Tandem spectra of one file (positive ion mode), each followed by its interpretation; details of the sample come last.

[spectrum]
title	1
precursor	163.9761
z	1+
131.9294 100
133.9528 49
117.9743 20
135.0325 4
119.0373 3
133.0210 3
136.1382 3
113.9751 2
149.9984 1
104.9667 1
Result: Likely inorganic or metal-containing ion. A better scan would help confirm this. Estimated probability 0.68. RT = 1105 s

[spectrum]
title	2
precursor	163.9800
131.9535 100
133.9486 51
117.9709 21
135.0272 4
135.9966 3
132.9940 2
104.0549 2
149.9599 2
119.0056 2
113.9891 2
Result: Likely inorganic or metal-containing ion. A better scan would help confirm this. Estimated probability 0.78. RT = 1100 s

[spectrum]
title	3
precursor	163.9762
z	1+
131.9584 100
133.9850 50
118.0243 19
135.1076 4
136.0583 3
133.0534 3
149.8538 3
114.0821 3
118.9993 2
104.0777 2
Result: Likely inorganic or metal-containing ion. A better scan would help confirm this. Estimated probability 0.54. RT = 1106 s

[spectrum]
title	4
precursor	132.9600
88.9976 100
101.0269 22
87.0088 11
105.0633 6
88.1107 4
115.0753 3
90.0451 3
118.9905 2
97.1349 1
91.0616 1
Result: Likely inorganic or metal-containing ion. A better scan would help confirm this. Estimated probability 0.78. RT = 1101 s

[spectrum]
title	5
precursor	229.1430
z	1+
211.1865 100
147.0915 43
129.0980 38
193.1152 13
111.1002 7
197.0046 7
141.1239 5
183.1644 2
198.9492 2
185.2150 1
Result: Best ion formula, uncertain: C12H21O4+. A better scan would help confirm this. Some main peaks are unassigned, so the spectrum may be mixed. RT = 1106 s

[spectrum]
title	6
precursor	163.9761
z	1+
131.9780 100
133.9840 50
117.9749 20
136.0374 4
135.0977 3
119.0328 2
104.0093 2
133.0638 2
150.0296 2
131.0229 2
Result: Likely inorganic or metal-containing ion. A better scan would help confirm this. Estimated probability 0.72. RT = 1103 s

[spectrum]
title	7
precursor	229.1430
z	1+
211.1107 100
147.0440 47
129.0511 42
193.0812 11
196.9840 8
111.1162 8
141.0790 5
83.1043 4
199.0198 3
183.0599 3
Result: Best ion formula, uncertain: C12H21O4+. A better scan would help confirm this. Some main peaks are unassigned, so the spectrum may be mixed. RT = 1102 s

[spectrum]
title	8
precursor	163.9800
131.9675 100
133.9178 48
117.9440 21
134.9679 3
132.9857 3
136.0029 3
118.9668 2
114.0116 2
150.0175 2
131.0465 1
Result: Likely inorganic or metal-containing ion. Estimated probability 0.65. RT = 1101 s

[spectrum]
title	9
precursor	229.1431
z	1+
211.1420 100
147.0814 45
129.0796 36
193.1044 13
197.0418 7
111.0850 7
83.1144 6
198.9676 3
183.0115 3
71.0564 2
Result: Best ion formula, uncertain: C12H21O4+. Some main peaks are unassigned, so the spectrum may be mixed. RT = 1100 s

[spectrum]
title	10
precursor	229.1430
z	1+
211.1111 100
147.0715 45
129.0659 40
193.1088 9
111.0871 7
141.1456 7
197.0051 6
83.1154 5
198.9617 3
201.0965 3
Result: Best ion formula, uncertain: C12H21O4+. A better scan would help confirm this. Some main peaks are unassigned, so the spectrum may be mixed. RT = 1104 s

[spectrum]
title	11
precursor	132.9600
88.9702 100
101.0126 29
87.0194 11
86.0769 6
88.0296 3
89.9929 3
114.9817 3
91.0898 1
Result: Likely inorganic or metal-containing ion. A better scan would help confirm this. Estimated probability 0.78. RT = 1106 s

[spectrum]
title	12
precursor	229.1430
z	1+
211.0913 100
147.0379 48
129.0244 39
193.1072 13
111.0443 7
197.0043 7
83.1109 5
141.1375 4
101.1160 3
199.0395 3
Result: Best ion formula, uncertain: C12H21O4+. A better scan would help confirm this. Some main peaks are unassigned, so the spectrum may be mixed. RT = 1105 s

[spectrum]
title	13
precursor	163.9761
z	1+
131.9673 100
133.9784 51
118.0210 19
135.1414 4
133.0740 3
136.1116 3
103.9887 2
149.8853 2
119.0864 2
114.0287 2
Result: Likely inorganic or metal-containing ion. A better scan would help confirm this. Estimated probability 0.66. RT = 1104 s

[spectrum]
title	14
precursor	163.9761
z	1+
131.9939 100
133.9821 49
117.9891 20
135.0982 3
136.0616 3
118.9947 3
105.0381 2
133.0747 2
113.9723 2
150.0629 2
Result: Likely inorganic or metal-containing ion. A better scan would help confirm this. Estimated probability 0.75. RT = 1099 s

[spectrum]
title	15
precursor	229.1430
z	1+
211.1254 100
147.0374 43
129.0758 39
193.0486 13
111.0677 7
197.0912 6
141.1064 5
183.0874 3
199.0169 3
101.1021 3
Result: Best ion formula, uncertain: C12H21O4+. A better scan would help confirm this. Some main peaks are unassigned, so the spectrum may be mixed. RT = 1103 s

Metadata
Organism: Homo sapiens
Acquired on: LTQ Orbitrap Velos (Thermo Scientific)
Material: maternal plasma
Study: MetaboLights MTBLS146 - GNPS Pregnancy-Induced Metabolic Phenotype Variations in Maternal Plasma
Tags: Homo sapiens
